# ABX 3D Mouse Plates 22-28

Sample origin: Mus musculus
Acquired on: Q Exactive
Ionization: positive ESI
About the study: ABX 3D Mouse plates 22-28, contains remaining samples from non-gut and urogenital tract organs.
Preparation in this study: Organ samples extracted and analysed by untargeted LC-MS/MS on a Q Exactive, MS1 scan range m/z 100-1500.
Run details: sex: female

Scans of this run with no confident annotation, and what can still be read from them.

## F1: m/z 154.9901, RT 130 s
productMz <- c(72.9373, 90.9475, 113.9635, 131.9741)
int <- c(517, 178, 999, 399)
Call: Likely inorganic or metal-containing ion.

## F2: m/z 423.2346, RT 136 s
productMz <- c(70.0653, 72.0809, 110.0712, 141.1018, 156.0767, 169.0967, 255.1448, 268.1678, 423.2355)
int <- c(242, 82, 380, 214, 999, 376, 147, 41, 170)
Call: C19H31N6O5+; most likely C19H30N6O5 as [M+H]+. No structure assigned. Class: Polypeptides.
Peak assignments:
- m/z 70.0653 C4H8N+
- m/z 72.0809 C4H10N+
- m/z 110.0712 C5H8N3+
- m/z 141.1018 C7H13N2O+
- m/z 156.0767 C6H10N3O2+
- m/z 169.0967 C8H13N2O2+
- m/z 255.1448 C11H19N4O3+ (loss of C8H12N2O2)
- m/z 423.2355 precursor
Structure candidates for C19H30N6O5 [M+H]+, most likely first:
- CC(NC(=O)C1CCCN1)C(=O)NC(C(=O)NC(Cc1cnc[nH]1)C(=O)O)C(C)C (in silico) (13%)
- CC(N)C(=O)N1CCCC1C(=O)NC(C(=O)NC(Cc1cnc[nH]1)C(=O)O)C(C)C (in silico) (8%)
- something else (79%)

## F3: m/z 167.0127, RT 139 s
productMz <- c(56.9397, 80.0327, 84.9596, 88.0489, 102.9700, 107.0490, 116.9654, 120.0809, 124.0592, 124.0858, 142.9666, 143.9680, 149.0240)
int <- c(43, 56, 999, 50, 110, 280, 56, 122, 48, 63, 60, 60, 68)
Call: Reads as calcium adduct ion (CaC5H7N2O2+).

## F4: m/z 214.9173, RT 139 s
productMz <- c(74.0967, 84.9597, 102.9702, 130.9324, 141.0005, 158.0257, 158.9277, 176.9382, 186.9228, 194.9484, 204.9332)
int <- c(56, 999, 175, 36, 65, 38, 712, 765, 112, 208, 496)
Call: Likely inorganic or metal-containing ion.

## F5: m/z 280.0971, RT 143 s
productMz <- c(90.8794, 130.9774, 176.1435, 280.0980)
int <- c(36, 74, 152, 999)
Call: C12H19NNaO3S+; most likely C12H19NO3S as [M+Na]+. No structure assigned.
Peak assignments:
- m/z 130.9774 C2H4NaO3S+ (loss of C10H15N)
- m/z 176.1435 C12H18N+ (loss of HNaO3S)
- m/z 280.0980 precursor

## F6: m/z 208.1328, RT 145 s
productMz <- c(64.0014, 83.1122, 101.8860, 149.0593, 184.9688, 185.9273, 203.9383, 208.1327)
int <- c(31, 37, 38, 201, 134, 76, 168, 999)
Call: Tentative composition C12H18NO2+.

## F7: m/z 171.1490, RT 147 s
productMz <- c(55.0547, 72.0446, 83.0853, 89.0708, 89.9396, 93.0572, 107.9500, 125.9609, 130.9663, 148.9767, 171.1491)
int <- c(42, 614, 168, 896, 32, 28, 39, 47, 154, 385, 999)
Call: C9H19N2O+; most likely C9H18N2O as [M+H]+. No structure assigned.
Peak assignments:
- m/z 55.0547 C4H7+ (loss of C5H12N2O)
- m/z 72.0446 C3H6NO+ (loss of C6H13N)
- m/z 83.0853 C6H11+ (loss of C3H8N2O)
- m/z 89.0708 C3H9N2O+ (loss of C6H10)
- m/z 171.1491 precursor
Structure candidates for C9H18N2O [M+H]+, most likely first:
- 3-Cyclohexyl-1,1-dimethylurea, CN(C)C(=O)NC1CCCCC1 (49%)
- something else (51%)

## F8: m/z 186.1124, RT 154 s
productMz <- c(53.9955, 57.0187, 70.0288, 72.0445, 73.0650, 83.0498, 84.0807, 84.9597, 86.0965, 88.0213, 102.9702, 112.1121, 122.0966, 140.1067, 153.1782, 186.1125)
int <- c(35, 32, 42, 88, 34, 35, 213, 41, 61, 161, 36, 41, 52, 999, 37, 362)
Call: C9H16NO3+; most likely C9H15NO3 as [M+H]+. No structure assigned. Class: Carboxylic acids and derivatives.
Peak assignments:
- m/z 70.0288 C3H4NO+ (loss of C6H12O2)
- m/z 72.0445 C3H6NO+ (loss of C6H10O2)
- m/z 84.0807 C5H10N+ (loss of C4H6O3)
- m/z 86.0965 C5H12N+ (loss of C4H4O3)
- m/z 112.1121 C7H14N+ (loss of C2H2O3)
- m/z 122.0966 C8H12N+ (loss of CH2O2 + H2O)
- m/z 140.1067 C8H14NO+ (loss of CH2O2)
- m/z 186.1125 precursor

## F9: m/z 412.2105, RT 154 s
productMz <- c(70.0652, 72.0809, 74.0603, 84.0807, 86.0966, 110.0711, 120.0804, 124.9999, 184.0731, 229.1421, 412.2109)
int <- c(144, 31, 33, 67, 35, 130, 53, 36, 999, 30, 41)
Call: C17H35NO8P+; most likely C17H34NO8P as [M+H]+. No structure assigned.
Peak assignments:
- m/z 70.0652 C4H8N+
- m/z 84.0807 C5H10N+
- m/z 120.0804 C8H10N+
- m/z 184.0731 C5H15NO4P+
- m/z 412.2109 precursor

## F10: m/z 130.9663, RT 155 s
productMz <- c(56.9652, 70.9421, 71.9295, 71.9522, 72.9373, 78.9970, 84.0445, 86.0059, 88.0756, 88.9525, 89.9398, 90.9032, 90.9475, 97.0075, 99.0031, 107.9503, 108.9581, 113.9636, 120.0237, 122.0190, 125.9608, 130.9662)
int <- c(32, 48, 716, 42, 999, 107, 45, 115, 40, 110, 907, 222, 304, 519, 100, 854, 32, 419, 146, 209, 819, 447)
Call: Reads as iron adduct ion (FeC2H5NO2+).

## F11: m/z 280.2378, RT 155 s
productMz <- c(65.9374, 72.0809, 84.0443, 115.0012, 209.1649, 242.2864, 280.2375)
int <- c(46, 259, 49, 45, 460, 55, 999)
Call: C16H30N3O+; most likely C16H29N3O as [M+H]+. No structure assigned.
Peak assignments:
- m/z 72.0809 C4H10N+
- m/z 84.0443 C4H6NO+ (loss of C12H24N2)
- m/z 209.1649 C12H21N2O+ (loss of C4H9N)
- m/z 280.2375 precursor

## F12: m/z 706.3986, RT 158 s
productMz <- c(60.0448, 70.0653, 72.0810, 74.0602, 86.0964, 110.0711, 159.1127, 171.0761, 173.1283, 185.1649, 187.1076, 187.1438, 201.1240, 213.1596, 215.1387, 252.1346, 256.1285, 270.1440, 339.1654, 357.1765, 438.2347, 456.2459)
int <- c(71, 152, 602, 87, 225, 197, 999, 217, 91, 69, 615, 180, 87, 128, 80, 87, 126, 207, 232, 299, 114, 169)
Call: C30H56N7O12+; most likely C30H55N7O12 as [M+H]+. No structure assigned.
Peak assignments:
- m/z 60.0448 C2H6NO+
- m/z 70.0653 C4H8N+
- m/z 72.0810 C4H10N+
- m/z 74.0602 C3H8NO+
- m/z 86.0964 C5H12N+
- m/z 110.0711 C5H8N3+
- m/z 159.1127 C7H15N2O2+
- m/z 171.0761 C7H11N2O3+
- m/z 173.1283 C8H17N2O2+
- m/z 185.1649 C10H21N2O+
- m/z 187.1076 C8H15N2O3+
- m/z 187.1438 C9H19N2O2+
- m/z 201.1240 C9H17N2O3+
- m/z 213.1596 C11H21N2O2+
- m/z 215.1387 C10H19N2O3+
- m/z 252.1346 C12H18N3O3+
- m/z 256.1285 C11H18N3O4+
- m/z 270.1440 C12H20N3O4+
- m/z 357.1765 C15H25N4O6+
- m/z 438.2347 C20H32N5O6+
Structure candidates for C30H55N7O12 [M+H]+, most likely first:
- CC(C)CC(NC(=O)C(NC(=O)C(CO)NC(=O)C(NC(=O)C(NC(=O)C(N)CO)C(C)C)C(C)O)C(C)C)C(=O)NC(C(=O)O)C(C)O (in silico) (17%)
- something else (83%)

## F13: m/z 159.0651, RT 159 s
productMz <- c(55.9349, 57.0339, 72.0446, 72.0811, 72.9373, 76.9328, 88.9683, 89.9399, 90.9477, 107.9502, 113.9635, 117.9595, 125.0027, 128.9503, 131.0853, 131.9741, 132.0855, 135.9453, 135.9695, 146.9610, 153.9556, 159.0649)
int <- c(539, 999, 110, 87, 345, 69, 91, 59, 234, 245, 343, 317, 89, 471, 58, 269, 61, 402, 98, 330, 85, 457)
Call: Tentative composition C7H11O4+. Much of the strong signal is not assigned to this ion.

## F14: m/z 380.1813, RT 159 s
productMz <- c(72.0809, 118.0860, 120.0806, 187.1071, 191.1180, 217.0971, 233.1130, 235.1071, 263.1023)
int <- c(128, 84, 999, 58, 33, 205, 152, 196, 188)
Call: [M+H]+ of C18H25N3O6; probably Phe-Asp-Val, CC(C)C(NC(=O)C(CC(=O)O)NC(=O)C(N)Cc1ccccc1)C(=O)O or a near isomer. Class: Carboxylic acids and derivatives.
Peak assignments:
- m/z 72.0809 C4H10N+
- m/z 118.0860 C5H12NO2+
- m/z 120.0806 C8H10N+
- m/z 187.1071 C8H15N2O3+ (loss of C10H11NO3)
- m/z 217.0971 C12H13N2O2+ (loss of C6H13NO4)
- m/z 233.1130 C9H17N2O5+ (loss of C9H9NO)
- m/z 235.1071 C12H15N2O3+ (loss of C6H11NO3)
- m/z 263.1023 C13H15N2O4+ (loss of C5H11NO2)
Structure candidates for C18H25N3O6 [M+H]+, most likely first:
- Phe-Asp-Val, CC(C)C(NC(=O)C(CC(=O)O)NC(=O)C(N)Cc1ccccc1)C(=O)O (72%)
- something else (28%)

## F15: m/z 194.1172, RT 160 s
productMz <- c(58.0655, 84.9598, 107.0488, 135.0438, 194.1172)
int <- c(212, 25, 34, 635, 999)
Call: Tentatively (4-carboxyphenyl)methyl-trimethylazanium, C[N+](C)(C)Cc1ccc(C(=O)O)cc1 (C11H16NO2, [M]+).
Peak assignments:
- m/z 58.0655 C3H8N+ (loss of C8H8O2)
- m/z 107.0488 C7H7O+ (loss of C4H9NO)
- m/z 135.0438 C8H7O2+ (loss of C3H9N)
- m/z 194.1172 precursor
Structure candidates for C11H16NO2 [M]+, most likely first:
- (4-carboxyphenyl)methyl-trimethylazanium, C[N+](C)(C)Cc1ccc(C(=O)O)cc1 (58%)
- (3-carboxyphenyl)methyl-trimethylazanium, C[N+](C)(C)Cc1cccc(C(=O)O)c1 (6%)
- something else (36%)

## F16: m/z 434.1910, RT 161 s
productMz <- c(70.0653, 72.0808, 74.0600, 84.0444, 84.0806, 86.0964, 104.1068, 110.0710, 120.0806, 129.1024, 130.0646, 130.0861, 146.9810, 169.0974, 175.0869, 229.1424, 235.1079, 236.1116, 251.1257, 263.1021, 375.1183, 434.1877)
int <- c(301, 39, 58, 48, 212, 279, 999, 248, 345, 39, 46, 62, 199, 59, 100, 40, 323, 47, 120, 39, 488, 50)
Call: Tentatively the lipid LPC 9:1;O (C17H34NO8P, [M+Na]+).
Peak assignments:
- m/z 70.0653 C4H8N+
- m/z 74.0600 C3H8NO+
- m/z 84.0444 C4H6NO+
- m/z 84.0806 C5H10N+
- m/z 86.0964 C5H12N+
- m/z 104.1068 C5H14NO+
- m/z 120.0806 C8H10N+
- m/z 130.0646 C9H8N+
- m/z 130.0861 C6H12NO2+
- m/z 146.9810 C2H5NaO4P+
- m/z 251.1257 C12H20NaO4+ (loss of C5H14NO4P)
- m/z 375.1183 C14H25NaO8P+ (loss of C3H9N)
- m/z 434.1877 precursor

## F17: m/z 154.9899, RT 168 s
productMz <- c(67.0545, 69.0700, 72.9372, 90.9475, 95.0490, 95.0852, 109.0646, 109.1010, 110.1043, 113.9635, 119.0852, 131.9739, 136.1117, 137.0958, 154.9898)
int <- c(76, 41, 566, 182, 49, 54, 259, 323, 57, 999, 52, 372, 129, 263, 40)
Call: Likely inorganic or metal-containing ion.

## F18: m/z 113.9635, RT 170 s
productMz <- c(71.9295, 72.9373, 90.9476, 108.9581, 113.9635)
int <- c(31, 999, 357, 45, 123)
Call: Reads as iron adduct ion (FeC2H4NO+).

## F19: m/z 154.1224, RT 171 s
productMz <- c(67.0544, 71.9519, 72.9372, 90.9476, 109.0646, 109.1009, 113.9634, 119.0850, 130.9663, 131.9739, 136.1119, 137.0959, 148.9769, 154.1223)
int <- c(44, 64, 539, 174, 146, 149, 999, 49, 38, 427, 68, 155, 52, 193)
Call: Composition C9H16NO+; not identified further. Much of the strong signal is not assigned to this ion.

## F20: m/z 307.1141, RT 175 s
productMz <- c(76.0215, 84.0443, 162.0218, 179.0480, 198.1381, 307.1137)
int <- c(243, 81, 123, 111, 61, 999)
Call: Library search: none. Ranked ion formulas (unconfirmed): C12H23N2O3S2+ (86% of fragment height). Small ions: 84.0443 C4H6NO+.

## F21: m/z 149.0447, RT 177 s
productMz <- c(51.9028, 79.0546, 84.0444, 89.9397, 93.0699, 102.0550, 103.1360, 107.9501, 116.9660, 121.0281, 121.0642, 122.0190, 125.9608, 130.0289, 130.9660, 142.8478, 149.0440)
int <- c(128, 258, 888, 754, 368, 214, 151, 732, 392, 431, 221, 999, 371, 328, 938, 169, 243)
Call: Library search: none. No confident formula. Small ions: 84.0444 C4H6NO+, 79.0546 C6H7+.

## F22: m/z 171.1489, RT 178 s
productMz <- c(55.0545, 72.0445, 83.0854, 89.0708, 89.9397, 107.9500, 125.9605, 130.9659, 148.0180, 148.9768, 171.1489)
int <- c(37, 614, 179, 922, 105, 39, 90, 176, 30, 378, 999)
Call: C9H19N2O+; most likely C9H18N2O as [M+H]+. No structure assigned.
Peak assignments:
- m/z 55.0545 C4H7+ (loss of C5H12N2O)
- m/z 72.0445 C3H6NO+ (loss of C6H13N)
- m/z 83.0854 C6H11+ (loss of C3H8N2O)
- m/z 89.0708 C3H9N2O+ (loss of C6H10)
- m/z 171.1489 precursor
Structure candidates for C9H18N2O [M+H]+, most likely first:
- 3-Cyclohexyl-1,1-dimethylurea, CN(C)C(=O)NC1CCCCC1 (49%)
- something else (51%)
